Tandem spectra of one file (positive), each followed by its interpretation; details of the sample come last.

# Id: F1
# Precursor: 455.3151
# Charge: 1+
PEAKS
81.0701 | 17% C6H9+
95.0856 | 15% C7H11+
104.1071 | 47%
109.1013 | 19% C8H13+
123.1169 | 65% C9H15+
155.0106 | 10%
165.0912 | 100% C10H13O2+
166.0945 | 11%
205.1225 | 33% C13H17O2+
285.2427 | 73% C17H33O3+
Assignment: [M+H]+ of C29H42O4; a weak lead is 13'-carboxy-alpha-tocotrienol, CC(=CCCC(C)=CCCC1(C)CCc2c(C)c(O)c(C)c(C)c2O1)CCC=C(C)C(=O)O or something close to it. Class: Prenol lipids. Eluted at 282 s.
Candidates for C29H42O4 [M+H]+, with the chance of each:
  13'-carboxy-alpha-tocotrienol, CC(=CCCC(C)=CCCC1(C)CCc2c(C)c(O)c(C)c(C)c2O1)CCC=C(C)C(=O)O (0.19)
  CC(=CCCC1(C)CCc2cc(O)c(C)c(C)c2O1)CCC=C(C)CC(C)C=C(C)C(=O)O (0.07)
  none of these (0.74)

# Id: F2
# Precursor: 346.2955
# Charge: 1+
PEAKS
67.0546 | 53% C5H7+
81.0701 | 99% C6H9+
95.0856 | 100% C7H11+
107.0857 | 49% C8H11+
109.1014 | 66% C8H13+
121.1013 | 61%
135.1170 | 42% C10H15+
165.0913 | 55% C10H13O2+
166.0945 | 50%
279.2324 | 52% C18H31O2+ (loss of CH9NO2)
Assignment: Likely formula C19H36O4 ([M+NH4]+, ion C19H40NO4+). Eluted at 268 s.

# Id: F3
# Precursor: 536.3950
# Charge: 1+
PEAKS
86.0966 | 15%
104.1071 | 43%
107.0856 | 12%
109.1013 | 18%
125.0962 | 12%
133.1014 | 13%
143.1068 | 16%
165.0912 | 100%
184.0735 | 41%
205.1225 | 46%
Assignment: Formula candidates: C31H54NO6+ 0.89. Under C31H54NO6+: main product ions: 205.1225 C13H17O2+, 165.0912 C10H13O2+, 143.1068 C8H15O2+, 133.1014 C10H13+, 125.0962 C8H13O+, 109.1013 C8H13+, 107.0856 C8H11+. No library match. Eluted at 263 s.

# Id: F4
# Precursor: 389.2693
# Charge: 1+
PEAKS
72.0811 | 20%
114.0915 | 100%
126.0221 | 41%
131.1181 | 85%
145.1014 | 23% C11H13+
147.1170 | 58% C11H15+
259.2060 | 21% C18H27O+
325.2530 | 63% C23H33O+ (loss of CH2O2 + H2O)
326.2564 | 18%
371.2587 | 35% C24H35O3+ (loss of H2O)
Assignment: Likely formula C24H36O4 ([M+H]+, ion C24H37O4+). Class: Steroids and steroid derivatives. Eluted at 277 s.
Candidates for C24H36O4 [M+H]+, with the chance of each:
  3,12-Diketocholanic acid, CC(CCC(=O)O)C1CCC2C3CCC4CC(=O)CCC4(C)C3CC(=O)C12C (0.43)
  3,6-Diketocholanic acid, CC(CCC(=O)O)C1CCC2C3CC(=O)C4CC(=O)CCC4(C)C3CCC12C (0.03)
  3beta-Hydroxy-19-oxochol-5-en-24-oic Acid, CC(CCC(=O)O)C1CCC2C3CC=C4CC(O)CCC4(C=O)C3CCC12C (0.03)
  none of these (0.51)

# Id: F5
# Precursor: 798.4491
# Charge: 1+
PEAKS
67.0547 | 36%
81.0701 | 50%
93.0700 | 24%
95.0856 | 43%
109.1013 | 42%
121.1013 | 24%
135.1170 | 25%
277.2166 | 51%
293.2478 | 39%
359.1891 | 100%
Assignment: Small ions: 135.1170 C10H15+, 109.1013 C8H13+, 95.0856 C7H11+, 93.0700 C7H9+, 81.0701 C6H9+, 67.0547 C5H7+. Formula: undetermined. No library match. Eluted at 256 s.

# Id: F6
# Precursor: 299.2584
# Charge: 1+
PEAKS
81.0702 | 40% C6H9+
83.0858 | 32% C6H11+
93.0700 | 44% C7H9+
95.0857 | 43% C7H11+
107.0856 | 42% C8H11+
121.1013 | 79%
133.1014 | 30% C10H13+
135.1170 | 38% C10H15+
137.0963 | 30% C9H13O+
249.1852 | 100%
Assignment: The ion is C18H35O3+. Eluted at 259 s.

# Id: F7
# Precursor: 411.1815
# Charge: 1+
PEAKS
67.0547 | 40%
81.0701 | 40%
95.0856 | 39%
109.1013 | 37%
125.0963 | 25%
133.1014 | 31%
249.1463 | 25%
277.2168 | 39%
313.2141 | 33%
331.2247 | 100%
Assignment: Precursor loses SO3 to 331.2247. Small ions: 133.1014 C10H13+, 125.0963 C8H13O+, 109.1013 C8H13+, 95.0856 C7H11+, 81.0701 C6H9+, 67.0547 C5H7+. Formula: undetermined. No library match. Eluted at 251 s.

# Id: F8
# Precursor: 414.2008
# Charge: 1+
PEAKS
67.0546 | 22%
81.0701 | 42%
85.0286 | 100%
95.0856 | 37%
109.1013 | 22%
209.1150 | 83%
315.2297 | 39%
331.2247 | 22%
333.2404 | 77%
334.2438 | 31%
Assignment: Likely formula C19H34O6S ([M+Na]+, ion C19H34NaO6S+). The selected precursor is its M+1 isotope peak. Eluted at 258 s.

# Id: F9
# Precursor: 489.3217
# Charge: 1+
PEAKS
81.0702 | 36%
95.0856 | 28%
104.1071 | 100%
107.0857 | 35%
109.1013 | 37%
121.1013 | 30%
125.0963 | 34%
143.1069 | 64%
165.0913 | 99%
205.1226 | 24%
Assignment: Small ions: 165.0913 C10H13O2+, 143.1069 C8H15O2+, 125.0963 C8H13O+, 109.1013 C8H13+, 107.0857 C8H11+, 104.1071 C5H14NO+, 95.0856 C7H11+, 81.0702 C6H9+. Formula: undetermined. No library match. Eluted at 277 s.

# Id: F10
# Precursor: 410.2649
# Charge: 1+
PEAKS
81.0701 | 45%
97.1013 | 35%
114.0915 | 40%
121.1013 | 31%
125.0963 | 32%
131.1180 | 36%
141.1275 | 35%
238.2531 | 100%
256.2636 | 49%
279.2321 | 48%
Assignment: Formula candidates: C21H36N3O5+ 0.88. If right, neutral C21H35N3O5, [M+H]+. Under C21H36N3O5+: peaks explained: 279.2321 C18H31O2+, 238.2531 C16H32N+, 141.1275 C9H17O+, 131.1180 C6H15N2O+, 125.0963 C8H13O+, 114.0915 C6H12NO+, 97.1013 C7H13+, 81.0701 C6H9+. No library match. Eluted at 283 s.

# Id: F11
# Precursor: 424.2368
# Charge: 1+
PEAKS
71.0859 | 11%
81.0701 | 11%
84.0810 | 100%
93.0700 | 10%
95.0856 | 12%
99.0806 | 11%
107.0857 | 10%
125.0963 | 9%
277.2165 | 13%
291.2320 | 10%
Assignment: Small ions: 125.0963 C8H13O+, 107.0857 C8H11+, 99.0806 C6H11O+, 95.0856 C7H11+, 93.0700 C7H9+, 84.0810 C5H10N+, 81.0701 C6H9+, 71.0859 C5H11+. Formula candidates: C19H38NO7S+ 0.46. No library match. Eluted at 278 s.

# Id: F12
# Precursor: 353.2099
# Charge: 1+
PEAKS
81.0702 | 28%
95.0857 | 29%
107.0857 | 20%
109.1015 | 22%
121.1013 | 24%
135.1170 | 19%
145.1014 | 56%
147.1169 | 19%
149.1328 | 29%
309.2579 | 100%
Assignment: Small ions: 149.1328 C11H17+, 147.1169 C11H15+, 145.1014 C11H13+, 135.1170 C10H15+, 109.1015 C8H13+, 107.0857 C8H11+, 95.0857 C7H11+, 81.0702 C6H9+. Formula: undetermined. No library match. Eluted at 269 s.

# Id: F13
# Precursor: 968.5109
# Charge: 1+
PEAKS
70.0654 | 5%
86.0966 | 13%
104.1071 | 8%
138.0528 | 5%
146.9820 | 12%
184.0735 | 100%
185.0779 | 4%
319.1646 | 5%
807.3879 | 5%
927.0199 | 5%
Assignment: Small ions: 104.1071 C5H14NO+, 86.0966 C5H12N+. Formula: undetermined. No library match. Eluted at 289 s.

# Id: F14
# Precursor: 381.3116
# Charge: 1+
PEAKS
72.0812 | 40% C4H10N+
81.0701 | 24% C6H9+
85.0286 | 44% C4H5O2+
93.0700 | 30% C7H9+
95.0857 | 28% C7H11+
102.0915 | 25% C5H12NO+
257.1903 | 100%
258.1938 | 22%
328.2643 | 24% C22H34NO+ (loss of 2 H2O + NH3)
363.3011 | 45% C22H39N2O2+ (loss of H2O)
Assignment: Best ion formula, uncertain: C22H41N2O3+. Eluted at 270 s.

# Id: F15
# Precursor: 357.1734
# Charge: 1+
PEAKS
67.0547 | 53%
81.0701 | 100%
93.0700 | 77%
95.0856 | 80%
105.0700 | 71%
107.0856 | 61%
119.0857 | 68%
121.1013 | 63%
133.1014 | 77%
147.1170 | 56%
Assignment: Small ions: 147.1170 C11H15+, 133.1014 C10H13+, 119.0857 C9H11+, 107.0856 C8H11+, 105.0700 C8H9+, 95.0856 C7H11+, 93.0700 C7H9+, 81.0701 C6H9+, 67.0547 C5H7+. Formula candidates: C21H26ClN2O+ 0.24. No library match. Eluted at 250 s.

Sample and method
Sample origin: Mus musculus
Mass spectrometer: Q Exactive
Preparation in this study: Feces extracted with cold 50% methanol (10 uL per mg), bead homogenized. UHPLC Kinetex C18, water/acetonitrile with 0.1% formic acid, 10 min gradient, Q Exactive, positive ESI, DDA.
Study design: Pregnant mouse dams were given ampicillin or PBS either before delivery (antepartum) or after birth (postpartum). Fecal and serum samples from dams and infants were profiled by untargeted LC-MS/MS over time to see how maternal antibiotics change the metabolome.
Material: feces
Method: C18 positive mode DDA Q Exactive
Title: Maternal Infant Mouse Antibiotics
Accession: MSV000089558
